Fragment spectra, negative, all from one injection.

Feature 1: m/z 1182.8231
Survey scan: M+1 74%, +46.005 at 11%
{"data": [[105.8728,70],[110.0688,78],[114.9949,77],[119.0044,68],[155.0816,93,"C5H9N5O-•"],[157.0957,74],[197.1289,100,"C8H15N5O-•"],[228.2033,77],[235.0367,94,"C10H7N2O5-"],[300.9830,85]]}
ID: Best ion formula, uncertain: C62H108N11O11-. Another ion of the same compound would help confirm this. (p = 0.58). Elutes at 1089 s.

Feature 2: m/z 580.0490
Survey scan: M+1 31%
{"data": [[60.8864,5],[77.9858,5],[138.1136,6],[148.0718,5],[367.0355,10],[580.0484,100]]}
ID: Reads as inorganic or metal-containing ion. A better scan would help confirm this. (p = 0.78). Elutes at 1091 s.

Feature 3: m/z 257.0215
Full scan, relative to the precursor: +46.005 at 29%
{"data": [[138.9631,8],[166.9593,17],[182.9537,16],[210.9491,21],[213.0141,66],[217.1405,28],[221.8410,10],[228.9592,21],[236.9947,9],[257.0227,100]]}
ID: Likely nickel adduct ion: NiC6H16N2O3Cl-. (p = 0.73). Elutes at 1162 s.

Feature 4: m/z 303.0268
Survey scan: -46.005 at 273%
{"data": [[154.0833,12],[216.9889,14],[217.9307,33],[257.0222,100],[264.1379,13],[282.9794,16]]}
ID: Reads as inorganic or metal-containing ion. A better scan would help confirm this. (p = 0.78). Elutes at 1173 s.

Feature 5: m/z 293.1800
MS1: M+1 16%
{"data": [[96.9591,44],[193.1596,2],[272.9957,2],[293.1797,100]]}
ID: C14H29O4S-; most likely C14H30O4S as [M-H]-. No structure assigned. Elutes at 1010 s.

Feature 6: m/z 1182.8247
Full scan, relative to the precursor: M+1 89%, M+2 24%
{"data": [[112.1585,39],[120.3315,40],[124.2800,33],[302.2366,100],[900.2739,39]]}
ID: Best ion formula, uncertain: C62H108N11O11-. Another ion of the same compound would help confirm this. Some main peaks are unassigned, so the spectrum may be mixed. Elutes at 1111 s.

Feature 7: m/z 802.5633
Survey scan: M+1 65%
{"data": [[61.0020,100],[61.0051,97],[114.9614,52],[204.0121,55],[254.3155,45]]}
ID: Ion formula C43H81NO10P-; adduct and structure open. A better scan would help confirm this. Some main peaks are unassigned, so the spectrum may be mixed. Elutes at 1074 s.

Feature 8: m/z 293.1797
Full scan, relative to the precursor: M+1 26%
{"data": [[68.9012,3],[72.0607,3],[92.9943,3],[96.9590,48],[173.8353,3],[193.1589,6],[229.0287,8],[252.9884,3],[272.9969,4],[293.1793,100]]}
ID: C14H29O4S-; most likely C14H30O4S as [M-H]-. No structure assigned. Elutes at 1141 s.

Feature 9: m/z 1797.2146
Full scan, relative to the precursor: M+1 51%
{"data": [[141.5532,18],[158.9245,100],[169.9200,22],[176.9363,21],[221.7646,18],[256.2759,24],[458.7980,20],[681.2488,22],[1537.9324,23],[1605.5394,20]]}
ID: Best ion formula, uncertain: C94H177N2O25P2-. The selected precursor is its M+1 isotope peak. Elutes at 1024 s.

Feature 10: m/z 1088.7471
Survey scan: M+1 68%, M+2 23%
{"data": [[143.1183,46],[155.0822,79],[161.1009,28],[186.1248,61,"C8H16N3O2-"],[197.1292,100,"C8H15N5O-•"],[256.2033,51,"C13H26N3O2-"],[299.2079,31,"C10H23N10O-"],[338.9292,29],[508.3513,29],[1088.7484,30,"precursor"]]}
ID: Best ion formula, uncertain: C55H98N11O11-. A better scan would help confirm this. (p = 0.69). Elutes at 1043 s.
Candidates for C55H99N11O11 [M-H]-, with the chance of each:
  CCC1NC(=O)CN(C)C(=O)C(C(C)C)N(C)C(=O)C(CC(C)C)N(C)C(=O)C(CC(C)C)N(C)C(=O)C(C)NC(=O)C(C)NC(=O)C(CC(C)C)N(C)C(=O)C(C(C)C)NC(=O)C(CC(C)C)N(C)C(=O)CN(C)C1=O 0.18
  none of these 0.82

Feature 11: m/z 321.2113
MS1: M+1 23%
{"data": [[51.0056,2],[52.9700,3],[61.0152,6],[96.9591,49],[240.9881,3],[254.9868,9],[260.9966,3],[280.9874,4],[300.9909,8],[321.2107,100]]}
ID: C16H33O4S-; most likely C16H34O4S as [M-H]-. No structure assigned. Elutes at 1016 s.

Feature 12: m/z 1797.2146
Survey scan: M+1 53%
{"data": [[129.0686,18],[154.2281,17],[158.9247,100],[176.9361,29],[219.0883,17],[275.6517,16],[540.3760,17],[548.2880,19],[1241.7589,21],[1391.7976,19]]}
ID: Best ion formula, uncertain: C94H177N2O25P2-. The selected precursor is its M+1 isotope peak. Elutes at 1013 s.

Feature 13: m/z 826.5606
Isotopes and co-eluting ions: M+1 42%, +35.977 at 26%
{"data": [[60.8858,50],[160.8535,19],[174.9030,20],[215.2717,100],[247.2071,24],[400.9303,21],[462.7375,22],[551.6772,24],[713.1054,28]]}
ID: Best ion formula, uncertain: C45H81NO10P-. Some main peaks are unassigned, so the spectrum may be mixed. Elutes at 1039 s.

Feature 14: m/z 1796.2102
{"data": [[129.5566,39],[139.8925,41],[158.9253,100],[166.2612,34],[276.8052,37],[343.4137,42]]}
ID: Best ion formula, uncertain: C94H177N2O25P2-. Some main peaks are unassigned, so the spectrum may be mixed. Elutes at 1047 s.

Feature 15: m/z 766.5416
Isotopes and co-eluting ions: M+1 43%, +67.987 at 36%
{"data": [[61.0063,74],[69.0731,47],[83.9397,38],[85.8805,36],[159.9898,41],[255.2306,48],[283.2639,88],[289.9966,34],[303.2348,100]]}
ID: Probably PE 38:4, C43H78NO8P, as [M-H]-. Elutes at 1036 s.

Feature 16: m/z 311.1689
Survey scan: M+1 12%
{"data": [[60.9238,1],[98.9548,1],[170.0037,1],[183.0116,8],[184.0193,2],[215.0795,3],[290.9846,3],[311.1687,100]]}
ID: C17H27O3S-; most likely C17H28O3S as [M-H]-. No structure assigned. Elutes at 1037 s.

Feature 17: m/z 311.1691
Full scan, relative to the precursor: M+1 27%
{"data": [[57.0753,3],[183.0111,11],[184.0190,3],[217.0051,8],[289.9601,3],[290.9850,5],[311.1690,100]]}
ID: C17H27O3S-; most likely C17H28O3S as [M-H]-. No structure assigned. Elutes at 1166 s.

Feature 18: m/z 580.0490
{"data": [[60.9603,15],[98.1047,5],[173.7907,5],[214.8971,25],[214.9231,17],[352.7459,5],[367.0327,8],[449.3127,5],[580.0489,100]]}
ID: Reads as inorganic or metal-containing ion. A better scan would help confirm this. (p = 0.78). Elutes at 1037 s.

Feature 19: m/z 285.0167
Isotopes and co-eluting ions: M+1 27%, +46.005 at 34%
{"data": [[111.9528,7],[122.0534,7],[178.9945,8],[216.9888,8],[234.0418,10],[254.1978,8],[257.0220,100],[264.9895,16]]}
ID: Losses from the precursor: CO to 257.0220. Ranked ion formulas (unconfirmed): C11H10O7P-, score 0.76. The first would be C11H11O7P as [M-H]-. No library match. Elutes at 1116 s.

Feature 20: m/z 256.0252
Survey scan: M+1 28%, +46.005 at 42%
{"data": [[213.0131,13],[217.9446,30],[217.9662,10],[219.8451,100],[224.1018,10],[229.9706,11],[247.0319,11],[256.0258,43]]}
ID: Reads as inorganic or metal-containing ion. (p = 0.80). Elutes at 1102 s.

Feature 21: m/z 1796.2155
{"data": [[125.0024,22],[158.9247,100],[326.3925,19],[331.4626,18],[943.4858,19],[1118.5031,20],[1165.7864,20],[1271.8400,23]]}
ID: C94H177N2O25P2-; most likely C94H178N2O25P2 as [M-H]-. No structure assigned. Some main peaks are unassigned, so the spectrum may be mixed. Elutes at 1036 s.

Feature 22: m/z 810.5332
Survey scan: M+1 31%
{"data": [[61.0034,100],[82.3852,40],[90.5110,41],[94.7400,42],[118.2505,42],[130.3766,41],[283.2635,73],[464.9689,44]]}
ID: Best ion formula, uncertain: C44H77NO10P-. A better scan would help confirm this. Some main peaks are unassigned, so the spectrum may be mixed. Elutes at 1065 s.

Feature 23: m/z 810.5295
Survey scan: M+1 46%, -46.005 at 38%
{"data": [[63.0094,40,"CH3O3-"],[89.9590,36],[152.9956,38,"C3H6O5P-"],[283.2650,100,"C18H35O2-"],[302.2347,44,"C16H32NO4-"],[342.7939,37],[693.0777,44],[761.0397,40]]}
ID: Best ion formula, uncertain: C44H77NO10P-. (p = 0.84). Elutes at 1030 s.

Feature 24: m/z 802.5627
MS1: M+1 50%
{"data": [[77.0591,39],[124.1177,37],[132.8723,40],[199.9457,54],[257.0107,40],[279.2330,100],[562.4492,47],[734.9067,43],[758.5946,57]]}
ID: Best ion formula, uncertain: C43H81NO10P-. A better scan would help confirm this. Some main peaks are unassigned, so the spectrum may be mixed. Elutes at 1028 s.

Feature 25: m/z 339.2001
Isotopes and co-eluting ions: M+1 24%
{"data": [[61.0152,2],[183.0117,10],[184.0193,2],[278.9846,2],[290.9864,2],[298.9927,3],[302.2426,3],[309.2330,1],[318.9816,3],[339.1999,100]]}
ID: C19H31O3S-; most likely C19H32O3S as [M-H]-. No structure assigned. Elutes at 1034 s.

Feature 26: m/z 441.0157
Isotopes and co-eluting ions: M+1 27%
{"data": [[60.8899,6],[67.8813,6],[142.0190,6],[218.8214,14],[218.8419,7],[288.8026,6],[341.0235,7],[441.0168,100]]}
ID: Reads as inorganic or metal-containing ion. (p = 0.65). Elutes at 1162 s.

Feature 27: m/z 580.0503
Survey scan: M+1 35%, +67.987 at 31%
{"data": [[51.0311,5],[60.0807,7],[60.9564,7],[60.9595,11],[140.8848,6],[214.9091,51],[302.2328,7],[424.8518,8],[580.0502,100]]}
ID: Reads as inorganic or metal-containing ion. (p = 0.65). Elutes at 1113 s.

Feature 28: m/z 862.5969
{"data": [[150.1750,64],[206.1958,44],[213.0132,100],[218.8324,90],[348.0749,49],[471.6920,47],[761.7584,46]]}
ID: Best ion formula, uncertain: C49H85NO9P-. The spectrum may be mixed. Elutes at 1118 s.

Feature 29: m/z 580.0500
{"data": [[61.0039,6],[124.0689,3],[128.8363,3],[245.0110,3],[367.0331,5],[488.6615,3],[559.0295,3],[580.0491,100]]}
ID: Reads as inorganic or metal-containing ion. A better scan would help confirm this. (p = 0.78). Elutes at 1139 s.

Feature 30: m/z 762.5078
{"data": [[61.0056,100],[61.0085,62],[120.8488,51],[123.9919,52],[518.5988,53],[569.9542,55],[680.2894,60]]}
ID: Best ion formula, uncertain: C43H73NO8P-. Some main peaks are unassigned, so the spectrum may be mixed. Elutes at 1079 s.

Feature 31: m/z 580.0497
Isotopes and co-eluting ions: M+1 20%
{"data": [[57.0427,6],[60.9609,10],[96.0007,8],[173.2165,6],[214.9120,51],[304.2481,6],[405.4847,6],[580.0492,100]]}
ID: Reads as inorganic or metal-containing ion. A better scan would help confirm this. (p = 0.78). Elutes at 1066 s.

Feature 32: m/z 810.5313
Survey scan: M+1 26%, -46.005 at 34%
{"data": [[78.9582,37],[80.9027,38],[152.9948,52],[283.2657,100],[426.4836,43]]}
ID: Best ion formula, uncertain: C44H77NO10P-. A better scan would help confirm this. Elutes at 1007 s.

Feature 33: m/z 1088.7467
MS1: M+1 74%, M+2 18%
{"data": [[101.0704,48],[143.1183,71],[155.0822,56],[186.1247,86,"C8H16N3O2-"],[197.1285,100],[256.2035,84,"C13H26N3O2-"],[301.2641,45],[302.2340,79,"C16H32NO4-"],[313.2423,45,"C21H31NO-•"],[621.9781,46]]}
ID: Best ion formula, uncertain: C55H98N11O11-. A better scan would help confirm this. (p = 0.69). Elutes at 1066 s.
Candidates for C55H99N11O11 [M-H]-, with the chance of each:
  CCC1NC(=O)CN(C)C(=O)C(C(C)C)N(C)C(=O)C(CC(C)C)N(C)C(=O)C(CC(C)C)N(C)C(=O)C(C)NC(=O)C(C)NC(=O)C(CC(C)C)N(C)C(=O)C(C(C)C)NC(=O)C(CC(C)C)N(C)C(=O)CN(C)C1=O 0.18
  none of these 0.82

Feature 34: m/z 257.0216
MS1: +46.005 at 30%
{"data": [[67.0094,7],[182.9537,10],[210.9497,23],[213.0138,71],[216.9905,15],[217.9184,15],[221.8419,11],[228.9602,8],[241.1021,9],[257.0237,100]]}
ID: Likely nickel adduct ion: NiC6H16N2O3Cl-. (p = 0.73). Elutes at 1087 s.

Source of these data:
Organism or sample type: Mus musculus
Acquired on: Thermo Q Exactive HF-X Orbitrap
Sample metadata: extract: water/methanol/MTBE liquid-liquid partition; material: liver; genotype: wild type; method: reversed phase C18 lipidomics, positive/negative switching; strain: C57BL/6J; experimental factor(s): p53 +/+
Dataset: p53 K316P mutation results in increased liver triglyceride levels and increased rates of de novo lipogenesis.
